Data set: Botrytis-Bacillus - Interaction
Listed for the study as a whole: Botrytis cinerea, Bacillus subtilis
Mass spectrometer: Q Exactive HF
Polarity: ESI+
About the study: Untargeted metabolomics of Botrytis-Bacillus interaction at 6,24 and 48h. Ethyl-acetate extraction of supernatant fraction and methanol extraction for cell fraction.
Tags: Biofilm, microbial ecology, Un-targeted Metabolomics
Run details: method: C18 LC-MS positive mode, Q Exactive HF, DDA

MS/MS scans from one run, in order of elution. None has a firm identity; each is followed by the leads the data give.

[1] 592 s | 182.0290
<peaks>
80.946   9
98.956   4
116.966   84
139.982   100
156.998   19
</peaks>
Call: Likely inorganic or metal-containing ion. (p = 0.80)

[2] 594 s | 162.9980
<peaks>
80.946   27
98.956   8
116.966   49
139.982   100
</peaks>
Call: Likely inorganic or metal-containing ion. (p = 0.80)

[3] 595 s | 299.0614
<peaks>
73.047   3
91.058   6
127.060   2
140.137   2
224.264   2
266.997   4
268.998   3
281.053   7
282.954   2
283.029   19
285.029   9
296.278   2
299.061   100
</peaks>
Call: Likely metal adduct ion. (p = 0.52)

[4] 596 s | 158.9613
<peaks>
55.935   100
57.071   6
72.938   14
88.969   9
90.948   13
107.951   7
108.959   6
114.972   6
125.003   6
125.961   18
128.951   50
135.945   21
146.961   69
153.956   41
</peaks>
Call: Likely inorganic or metal-containing ion. (p = 0.80)

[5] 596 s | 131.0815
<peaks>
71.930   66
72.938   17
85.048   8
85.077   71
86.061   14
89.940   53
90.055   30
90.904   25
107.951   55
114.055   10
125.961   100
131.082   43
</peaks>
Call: Ion C5H11N2O2+, likely [M+H]+ of C5H10N2O2; structure open. Much of the strong signal is not assigned to this ion.

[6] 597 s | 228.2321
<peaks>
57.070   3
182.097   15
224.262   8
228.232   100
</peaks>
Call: Ion formula probably C14H30NO+. This scan alone may not settle the call.

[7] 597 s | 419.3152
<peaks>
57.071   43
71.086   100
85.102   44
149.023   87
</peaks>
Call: Ion C26H43O4+, likely [M+H]+ of C26H42O4; structure open. Likely class: Benzene and substituted derivatives. (p = 0.99).
Fragment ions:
- 149.023 = C8H5O3+
- 85.102 = C6H13+
- 71.086 = C5H11+
- 57.071 = C4H9+
Candidates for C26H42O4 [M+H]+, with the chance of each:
- 30% Diisononyl phthalate, CC(C)CCCCCCOC(=O)c1ccccc1C(=O)OCCCCCCC(C)C
- 5% Bis(3,5,5-trimethylhexyl) phthalate, CC(CCOC(=O)c1ccccc1C(=O)OCCC(C)CC(C)(C)C)CC(C)(C)C
- 3% bis(2,4-dimethylheptyl) benzene-1,2-dicarboxylate, CCCC(C)CC(C)COC(=O)c1ccccc1C(=O)OCC(C)CC(C)CCC
- 62% something else

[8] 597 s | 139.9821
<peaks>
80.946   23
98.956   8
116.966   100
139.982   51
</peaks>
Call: Likely inorganic or metal-containing ion. (p = 0.80)

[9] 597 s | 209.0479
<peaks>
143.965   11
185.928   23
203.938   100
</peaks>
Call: Likely inorganic or metal-containing ion. This scan alone may not settle the call. (p = 0.78)

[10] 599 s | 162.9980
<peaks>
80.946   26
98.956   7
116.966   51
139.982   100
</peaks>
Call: Likely inorganic or metal-containing ion. (p = 0.80)
